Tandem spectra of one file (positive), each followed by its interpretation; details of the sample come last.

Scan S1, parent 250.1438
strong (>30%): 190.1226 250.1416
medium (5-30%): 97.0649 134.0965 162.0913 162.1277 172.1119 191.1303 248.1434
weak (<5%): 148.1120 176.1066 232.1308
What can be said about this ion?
Fragments with one fitting formula: 172.1119 C12H14N+, 162.1277 C11H16N+, 134.0965 C9H12N+, 97.0649 C6H9O+. Observed at 7.1 min.

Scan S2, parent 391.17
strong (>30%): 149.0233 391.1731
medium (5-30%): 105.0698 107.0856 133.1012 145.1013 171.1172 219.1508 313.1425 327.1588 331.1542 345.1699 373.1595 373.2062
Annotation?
Probably not a sample metabolite as such: calcium adduct ion, CaC16H33NO5S+. Observed at 7.2 min.

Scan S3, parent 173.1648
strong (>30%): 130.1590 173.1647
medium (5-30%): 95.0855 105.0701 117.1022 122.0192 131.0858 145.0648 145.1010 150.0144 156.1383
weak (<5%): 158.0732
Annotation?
Fragments with one fitting formula: 156.1383 C9H18NO+, 130.1590 C8H20N+, 117.1022 C5H13N2O+. Observed at 7.2 min.

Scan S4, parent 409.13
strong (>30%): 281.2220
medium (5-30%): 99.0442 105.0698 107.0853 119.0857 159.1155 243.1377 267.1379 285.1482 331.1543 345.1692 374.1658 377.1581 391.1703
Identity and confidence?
Fragments with one fitting formula: 119.0857 C9H11+, 107.0853 C8H11+, 105.0698 C8H9+, 99.0442 C5H7O2+. Observed at 7.2 min.

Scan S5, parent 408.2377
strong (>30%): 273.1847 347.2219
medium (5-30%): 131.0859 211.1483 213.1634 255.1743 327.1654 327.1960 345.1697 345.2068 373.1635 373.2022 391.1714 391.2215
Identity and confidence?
Fragments with one fitting formula: 131.0859 C10H11+. Observed at 7.4 min.

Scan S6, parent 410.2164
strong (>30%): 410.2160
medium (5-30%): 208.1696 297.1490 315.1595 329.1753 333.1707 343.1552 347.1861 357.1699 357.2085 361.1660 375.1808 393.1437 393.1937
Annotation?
Unknown. Observed at 7.5 min.

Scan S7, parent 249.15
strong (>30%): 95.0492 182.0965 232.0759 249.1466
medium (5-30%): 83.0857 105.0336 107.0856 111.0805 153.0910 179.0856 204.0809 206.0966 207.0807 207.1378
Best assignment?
Fragments with one fitting formula: 153.0910 C9H13O2+, 111.0805 C7H11O+, 107.0856 C8H11+, 95.0492 C6H7O+, 83.0857 C6H11+. Observed at 7.6 min.

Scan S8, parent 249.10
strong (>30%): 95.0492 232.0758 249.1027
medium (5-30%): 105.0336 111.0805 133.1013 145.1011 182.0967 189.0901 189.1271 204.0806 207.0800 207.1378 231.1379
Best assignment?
Fragments with one fitting formula: 145.1011 C11H13+, 133.1013 C10H13+, 111.0805 C7H11O+, 95.0492 C6H7O+. Observed at 7.7 min.

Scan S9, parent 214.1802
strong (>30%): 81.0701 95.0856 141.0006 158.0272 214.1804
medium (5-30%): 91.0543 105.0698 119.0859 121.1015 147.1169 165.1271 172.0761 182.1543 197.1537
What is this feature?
Fragments with one fitting formula: 95.0856 C7H11+, 81.0701 C6H9+. Observed at 7.7 min.

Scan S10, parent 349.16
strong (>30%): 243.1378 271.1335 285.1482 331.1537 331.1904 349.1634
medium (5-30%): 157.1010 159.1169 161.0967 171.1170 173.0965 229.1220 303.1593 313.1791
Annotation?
Fragments with one fitting formula: 171.1170 C13H15+, 159.1169 C12H15+, 157.1010 C12H13+. Observed at 7.7 min.

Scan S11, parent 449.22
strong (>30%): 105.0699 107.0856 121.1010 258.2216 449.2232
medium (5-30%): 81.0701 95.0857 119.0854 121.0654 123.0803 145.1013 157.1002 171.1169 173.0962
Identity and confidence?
Fragments with one fitting formula: 171.1169 C13H15+, 145.1013 C11H13+, 123.0803 C8H11O+, 121.1010 C9H13+, 119.0854 C9H11+, 107.0856 C8H11+, 105.0699 C8H9+, 95.0857 C7H11+, 81.0701 C6H9+. Observed at 7.8 min.

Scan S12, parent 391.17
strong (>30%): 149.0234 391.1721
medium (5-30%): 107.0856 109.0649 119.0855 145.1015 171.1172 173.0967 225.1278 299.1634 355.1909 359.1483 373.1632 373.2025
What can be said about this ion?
Probably not a sample metabolite as such: calcium adduct ion, CaC16H33NO5S+. Observed at 7.8 min.

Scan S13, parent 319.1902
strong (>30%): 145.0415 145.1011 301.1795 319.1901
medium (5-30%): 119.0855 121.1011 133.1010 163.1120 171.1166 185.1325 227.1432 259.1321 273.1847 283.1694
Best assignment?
Fragments with one fitting formula: 171.1166 C13H15+, 163.1120 C11H15O+, 145.1011 C11H13+, 133.1010 C10H13+, 121.1011 C9H13+, 119.0855 C9H11+. Observed at 8.3 min.

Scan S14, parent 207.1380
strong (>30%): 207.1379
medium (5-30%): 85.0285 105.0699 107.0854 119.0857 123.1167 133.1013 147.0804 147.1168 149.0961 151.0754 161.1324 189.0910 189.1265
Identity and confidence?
Fragments with one fitting formula: 161.1324 C12H17+, 151.0754 C9H11O2+, 149.0961 C10H13O+, 147.1168 C11H15+, 133.1013 C10H13+, 123.1167 C9H15+, 119.0857 C9H11+, 107.0854 C8H11+, 105.0699 C8H9+, 85.0285 C4H5O2+. Observed at 8.4 min.

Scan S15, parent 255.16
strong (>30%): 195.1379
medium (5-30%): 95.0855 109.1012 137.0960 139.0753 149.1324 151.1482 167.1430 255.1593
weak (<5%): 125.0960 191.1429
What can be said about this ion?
Fragments with one fitting formula: 167.1430 C11H19O+, 151.1482 C11H19+, 149.1324 C11H17+, 137.0960 C9H13O+, 109.1012 C8H13+, 95.0855 C7H11+. Observed at 8.4 min.

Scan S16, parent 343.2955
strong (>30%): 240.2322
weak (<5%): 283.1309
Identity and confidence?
Unknown. Observed at 8.6 min.

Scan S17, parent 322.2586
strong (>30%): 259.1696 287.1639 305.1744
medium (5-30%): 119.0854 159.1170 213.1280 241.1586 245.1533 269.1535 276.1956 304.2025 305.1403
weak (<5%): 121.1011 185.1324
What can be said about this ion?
Fragments with one fitting formula: 119.0854 C9H11+. Observed at 8.7 min.

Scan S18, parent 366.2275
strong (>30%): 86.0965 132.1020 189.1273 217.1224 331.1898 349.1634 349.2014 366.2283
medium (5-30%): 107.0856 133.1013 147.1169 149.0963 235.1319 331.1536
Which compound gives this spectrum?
Fragments with one fitting formula: 149.0963 C10H13O+, 147.1169 C11H15+, 133.1013 C10H13+, 132.1020 C6H14NO2+, 107.0856 C8H11+, 86.0965 C5H12N+. Observed at 8.7 min.

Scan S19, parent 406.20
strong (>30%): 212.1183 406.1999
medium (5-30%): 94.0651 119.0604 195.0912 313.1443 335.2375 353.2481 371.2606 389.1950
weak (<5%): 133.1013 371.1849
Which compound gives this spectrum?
Fragments with one fitting formula: 119.0604 C7H7N2+, 94.0651 C6H8N+. Observed at 8.9 min.

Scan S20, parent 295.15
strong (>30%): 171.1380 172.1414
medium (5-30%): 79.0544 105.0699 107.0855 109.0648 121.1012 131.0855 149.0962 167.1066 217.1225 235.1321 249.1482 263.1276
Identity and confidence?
Fragments with one fitting formula: 171.1380 C10H19O2+, 131.0855 C10H11+, 121.1012 C9H13+, 109.0648 C7H9O+, 107.0855 C8H11+, 105.0699 C8H9+, 79.0544 C6H7+. Observed at 9.0 min.

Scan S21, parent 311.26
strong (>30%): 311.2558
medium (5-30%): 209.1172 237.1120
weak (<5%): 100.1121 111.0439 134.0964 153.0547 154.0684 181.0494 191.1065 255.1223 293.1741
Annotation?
Fragments with one fitting formula: 100.1121 C6H14N+. Observed at 9.2 min.

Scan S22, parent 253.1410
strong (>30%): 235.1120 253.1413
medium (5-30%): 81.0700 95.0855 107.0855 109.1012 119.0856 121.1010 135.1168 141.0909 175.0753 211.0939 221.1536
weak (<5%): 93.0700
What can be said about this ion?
Fragments with one fitting formula: 141.0909 C8H13O2+, 109.1012 C8H13+, 95.0855 C7H11+, 81.0700 C6H9+. Observed at 9.8 min.

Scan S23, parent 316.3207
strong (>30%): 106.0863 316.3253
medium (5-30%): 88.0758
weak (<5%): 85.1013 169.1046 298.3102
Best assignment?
Fragments with one fitting formula: 106.0863 C4H12NO2+, 88.0758 C4H10NO+, 85.1013 C6H13+. Observed at 9.9 min.

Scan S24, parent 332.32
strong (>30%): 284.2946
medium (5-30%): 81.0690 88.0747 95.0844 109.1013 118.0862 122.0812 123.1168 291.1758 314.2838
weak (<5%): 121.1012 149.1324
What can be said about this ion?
Fragments with one fitting formula: 123.1168 C9H15+, 122.0812 C4H12NO3+, 118.0862 C5H12NO2+, 109.1013 C8H13+. Observed at 10.0 min.

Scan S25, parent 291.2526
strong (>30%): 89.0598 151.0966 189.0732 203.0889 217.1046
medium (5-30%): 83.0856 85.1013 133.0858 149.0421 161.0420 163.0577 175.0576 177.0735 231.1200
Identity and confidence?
Fragments with one fitting formula: 151.0966 C6H15O4+, 133.0858 C6H13O3+, 89.0598 C4H9O2+, 85.1013 C6H13+, 83.0856 C6H11+. Observed at 10.4 min.

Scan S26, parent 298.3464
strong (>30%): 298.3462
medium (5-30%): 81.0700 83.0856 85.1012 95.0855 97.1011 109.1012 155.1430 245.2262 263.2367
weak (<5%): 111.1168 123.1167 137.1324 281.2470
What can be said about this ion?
Fragments with one fitting formula: 97.1011 C7H13+, 95.0855 C7H11+, 85.1012 C6H13+, 83.0856 C6H11+, 81.0700 C6H9+. Observed at 10.5 min.

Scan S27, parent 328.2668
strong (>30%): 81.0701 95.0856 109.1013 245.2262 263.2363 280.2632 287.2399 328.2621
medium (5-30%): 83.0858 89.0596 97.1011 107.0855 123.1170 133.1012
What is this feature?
Fragments with one fitting formula: 123.1170 C9H15+, 109.1013 C8H13+, 107.0855 C8H11+, 97.1011 C7H13+, 95.0856 C7H11+, 89.0596 C4H9O2+, 83.0858 C6H11+, 81.0701 C6H9+. Observed at 11.0 min.

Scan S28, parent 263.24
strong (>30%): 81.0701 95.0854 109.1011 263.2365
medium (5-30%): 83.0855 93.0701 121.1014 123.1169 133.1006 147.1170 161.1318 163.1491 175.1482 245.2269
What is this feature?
Unknown. Observed at 11.3 min.

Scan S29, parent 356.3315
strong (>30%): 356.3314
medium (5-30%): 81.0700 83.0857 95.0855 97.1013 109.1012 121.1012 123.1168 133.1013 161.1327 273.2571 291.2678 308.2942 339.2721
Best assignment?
Fragments with one fitting formula: 161.1327 C12H17+, 133.1013 C10H13+, 123.1168 C9H15+, 121.1012 C9H13+, 109.1012 C8H13+, 97.1013 C7H13+, 95.0855 C7H11+, 83.0857 C6H11+, 81.0700 C6H9+. Observed at 11.4 min.

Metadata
Source given for the study: environmental samples
Mass spectrometer: Q Exactive
Preparation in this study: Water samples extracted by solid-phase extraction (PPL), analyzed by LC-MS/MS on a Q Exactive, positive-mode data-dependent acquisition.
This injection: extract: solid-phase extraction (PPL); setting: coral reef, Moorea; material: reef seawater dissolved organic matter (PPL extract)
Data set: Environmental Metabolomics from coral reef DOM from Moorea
